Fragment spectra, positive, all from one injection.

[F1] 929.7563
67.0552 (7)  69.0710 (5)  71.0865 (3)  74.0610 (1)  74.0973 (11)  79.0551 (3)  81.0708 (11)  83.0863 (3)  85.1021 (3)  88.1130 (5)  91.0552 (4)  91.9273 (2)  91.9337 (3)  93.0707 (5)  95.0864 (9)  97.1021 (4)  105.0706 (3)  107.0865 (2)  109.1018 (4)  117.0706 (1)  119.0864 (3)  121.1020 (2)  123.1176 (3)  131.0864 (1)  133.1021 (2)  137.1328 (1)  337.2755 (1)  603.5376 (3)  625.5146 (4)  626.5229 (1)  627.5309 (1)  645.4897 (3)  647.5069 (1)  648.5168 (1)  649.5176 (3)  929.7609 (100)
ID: Ion formula probably C59H102NaO6+. It comes off at 986 s.
Assigned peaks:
67.0552 C5H7+
69.0710 C5H9+
71.0865 C5H11+
79.0551 C6H7+
81.0708 C6H9+
83.0863 C6H11+
85.1021 C6H13+
91.0552 C7H7+
93.0707 C7H9+
95.0864 C7H11+
97.1021 C7H13+
105.0706 C8H9+
107.0865 C8H11+
109.1018 C8H13+
117.0706 C9H9+
119.0864 C9H11+
121.1020 C9H13+
123.1176 C9H15+
131.0864 C10H11+
133.1021 C10H13+
137.1328 C10H17+
645.4897 C41H66NaO4+
649.5176 C41H70NaO4+
929.7609 C59H102NaO6+ (precursor)

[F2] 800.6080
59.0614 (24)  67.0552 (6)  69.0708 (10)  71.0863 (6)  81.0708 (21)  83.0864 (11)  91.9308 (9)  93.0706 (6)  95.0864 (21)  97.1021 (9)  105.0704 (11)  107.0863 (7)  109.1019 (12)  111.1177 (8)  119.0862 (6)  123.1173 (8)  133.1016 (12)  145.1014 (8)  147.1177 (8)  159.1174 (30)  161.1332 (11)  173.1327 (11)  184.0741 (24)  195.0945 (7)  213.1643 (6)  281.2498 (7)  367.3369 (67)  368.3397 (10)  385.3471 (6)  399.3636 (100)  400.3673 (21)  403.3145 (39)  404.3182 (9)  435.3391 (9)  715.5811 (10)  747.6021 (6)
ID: Low-mass fragments fit 161.1332 C12H17+, 159.1174 C12H15+, 147.1177 C11H15+, 133.1016 C10H13+, 123.1173 C9H15+, 119.0862 C9H11+, 111.1177 C8H15+, 109.1019 C8H13+, 107.0863 C8H11+, 105.0704 C8H9+, 97.1021 C7H13+, 95.0864 C7H11+, 93.0706 C7H9+, 83.0864 C6H11+, 81.0708 C6H9+, 71.0863 C5H11+, 69.0708 C5H9+, 67.0552 C5H7+, 59.0614 C2H7N2+. It comes off at 980 s.

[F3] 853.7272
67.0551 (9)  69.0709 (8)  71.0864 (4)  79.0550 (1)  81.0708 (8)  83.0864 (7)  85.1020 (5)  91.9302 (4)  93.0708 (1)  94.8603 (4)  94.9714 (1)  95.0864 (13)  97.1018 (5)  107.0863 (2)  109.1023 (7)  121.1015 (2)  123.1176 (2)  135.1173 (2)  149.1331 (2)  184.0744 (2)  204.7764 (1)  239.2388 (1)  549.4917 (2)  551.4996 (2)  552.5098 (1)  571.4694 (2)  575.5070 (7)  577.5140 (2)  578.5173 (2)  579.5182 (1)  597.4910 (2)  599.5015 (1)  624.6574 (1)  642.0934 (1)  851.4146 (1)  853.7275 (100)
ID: Likely formula C53H98O6 ([M+Na]+, ion C53H98NaO6+). Class: Glycerolipids. It comes off at 988 s.
Assigned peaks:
67.0551 C5H7+
69.0709 C5H9+
71.0864 C5H11+
79.0550 C6H7+
81.0708 C6H9+
83.0864 C6H11+
85.1020 C6H13+
93.0708 C7H9+
95.0864 C7H11+
97.1018 C7H13+
107.0863 C8H11+
109.1023 C8H13+
121.1015 C9H13+
123.1176 C9H15+
135.1173 C10H15+
149.1331 C11H17+
239.2388 C16H31O+
571.4694 C35H64NaO4+
579.5182 C38H68NaO2+
597.4910 C37H66NaO4+
599.5015 C37H68NaO4+
853.7275 C53H98NaO6+ (precursor)

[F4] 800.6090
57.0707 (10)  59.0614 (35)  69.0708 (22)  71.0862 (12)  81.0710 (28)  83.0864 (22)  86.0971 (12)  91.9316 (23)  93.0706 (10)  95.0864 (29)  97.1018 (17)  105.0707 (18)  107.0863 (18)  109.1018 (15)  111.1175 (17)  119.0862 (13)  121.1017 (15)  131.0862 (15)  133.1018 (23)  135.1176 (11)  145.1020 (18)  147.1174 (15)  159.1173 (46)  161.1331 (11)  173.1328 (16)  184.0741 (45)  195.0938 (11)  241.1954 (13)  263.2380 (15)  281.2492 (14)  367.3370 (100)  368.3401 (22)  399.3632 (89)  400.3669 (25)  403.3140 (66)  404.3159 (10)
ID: Low-mass fragments fit 161.1331 C12H17+, 147.1174 C11H15+, 145.1020 C11H13+, 135.1176 C10H15+, 133.1018 C10H13+, 131.0862 C10H11+, 121.1017 C9H13+, 119.0862 C9H11+, 111.1175 C8H15+, 109.1018 C8H13+, 107.0863 C8H11+, 105.0707 C8H9+, 97.1018 C7H13+, 95.0864 C7H11+, 93.0706 C7H9+, 86.0971 C5H12N+, 83.0864 C6H11+, 81.0710 C6H9+, 71.0862 C5H11+, 69.0708 C5H9+, 59.0614 C2H7N2+, 57.0707 C4H9+. It comes off at 990 s.

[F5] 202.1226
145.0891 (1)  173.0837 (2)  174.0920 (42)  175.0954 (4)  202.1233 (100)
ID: Tentatively 6-ethoxy-2,4-dimethylquinoline, CCOc1ccc2nc(C)cc(C)c2c1 (C13H15NO, [M+H]+). It comes off at 984 s.
Assigned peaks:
174.0920 C11H12NO+ (C2H4 lost)
202.1233 C13H16NO+ (precursor)
Possible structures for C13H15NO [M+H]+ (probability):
6-ethoxy-2,4-dimethylquinoline, CCOc1ccc2nc(C)cc(C)c2c1: 0.67
something else: 0.33

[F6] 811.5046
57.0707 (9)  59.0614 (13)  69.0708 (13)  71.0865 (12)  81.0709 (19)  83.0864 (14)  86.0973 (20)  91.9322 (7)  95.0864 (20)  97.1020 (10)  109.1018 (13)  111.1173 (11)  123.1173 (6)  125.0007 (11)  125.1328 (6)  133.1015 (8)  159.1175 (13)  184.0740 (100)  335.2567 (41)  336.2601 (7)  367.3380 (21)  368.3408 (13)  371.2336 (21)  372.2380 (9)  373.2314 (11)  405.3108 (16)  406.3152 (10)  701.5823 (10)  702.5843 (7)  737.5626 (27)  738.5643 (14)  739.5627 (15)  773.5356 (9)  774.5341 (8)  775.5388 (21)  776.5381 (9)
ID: Low-mass fragments fit 159.1175 C12H15+, 133.1015 C10H13+, 125.1328 C9H17+, 123.1173 C9H15+, 111.1173 C8H15+, 109.1018 C8H13+, 97.1020 C7H13+, 95.0864 C7H11+, 86.0973 C5H12N+, 83.0864 C6H11+, 81.0709 C6H9+, 71.0865 C5H11+, 69.0708 C5H9+, 59.0614 C2H7N2+, 57.0707 C4H9+. It comes off at 987 s.

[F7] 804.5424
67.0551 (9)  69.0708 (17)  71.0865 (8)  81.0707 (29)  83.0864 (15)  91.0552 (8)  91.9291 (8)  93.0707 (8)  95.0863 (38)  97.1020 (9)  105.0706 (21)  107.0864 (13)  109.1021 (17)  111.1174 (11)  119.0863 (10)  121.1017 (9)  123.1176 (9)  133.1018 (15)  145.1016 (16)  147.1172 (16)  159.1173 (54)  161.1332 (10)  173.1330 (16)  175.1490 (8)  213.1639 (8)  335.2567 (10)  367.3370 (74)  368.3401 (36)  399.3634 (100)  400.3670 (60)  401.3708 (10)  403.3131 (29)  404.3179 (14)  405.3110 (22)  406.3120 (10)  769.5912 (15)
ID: Low-mass fragments fit 161.1332 C12H17+, 133.1018 C10H13+, 123.1176 C9H15+, 121.1017 C9H13+, 119.0863 C9H11+, 111.1174 C8H15+, 109.1021 C8H13+, 107.0864 C8H11+, 105.0706 C8H9+, 97.1020 C7H13+, 95.0863 C7H11+, 93.0707 C7H9+, 91.0552 C7H7+, 83.0864 C6H11+, 81.0707 C6H9+, 71.0865 C5H11+, 69.0708 C5H9+, 67.0551 C5H7+. It comes off at 978 s.

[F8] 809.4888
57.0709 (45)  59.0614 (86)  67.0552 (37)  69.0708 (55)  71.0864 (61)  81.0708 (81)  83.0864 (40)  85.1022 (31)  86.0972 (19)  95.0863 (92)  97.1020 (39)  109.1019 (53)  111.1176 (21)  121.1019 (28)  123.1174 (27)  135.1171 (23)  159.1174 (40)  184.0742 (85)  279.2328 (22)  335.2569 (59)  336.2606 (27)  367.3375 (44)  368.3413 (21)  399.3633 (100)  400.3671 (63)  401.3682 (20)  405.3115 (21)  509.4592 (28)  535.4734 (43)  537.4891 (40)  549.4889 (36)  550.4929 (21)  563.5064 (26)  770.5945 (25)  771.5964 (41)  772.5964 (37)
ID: Low-mass fragments fit 159.1174 C12H15+, 123.1174 C9H15+, 121.1019 C9H13+, 111.1176 C8H15+, 109.1019 C8H13+, 97.1020 C7H13+, 95.0863 C7H11+, 86.0972 C5H12N+, 85.1022 C6H13+, 83.0864 C6H11+, 81.0708 C6H9+, 71.0864 C5H11+, 69.0708 C5H9+, 67.0552 C5H7+, 59.0614 C2H7N2+, 57.0709 C4H9+. It comes off at 977 s.

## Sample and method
Source: Homo sapiens
Acquired on: Q-Exactive
Preparation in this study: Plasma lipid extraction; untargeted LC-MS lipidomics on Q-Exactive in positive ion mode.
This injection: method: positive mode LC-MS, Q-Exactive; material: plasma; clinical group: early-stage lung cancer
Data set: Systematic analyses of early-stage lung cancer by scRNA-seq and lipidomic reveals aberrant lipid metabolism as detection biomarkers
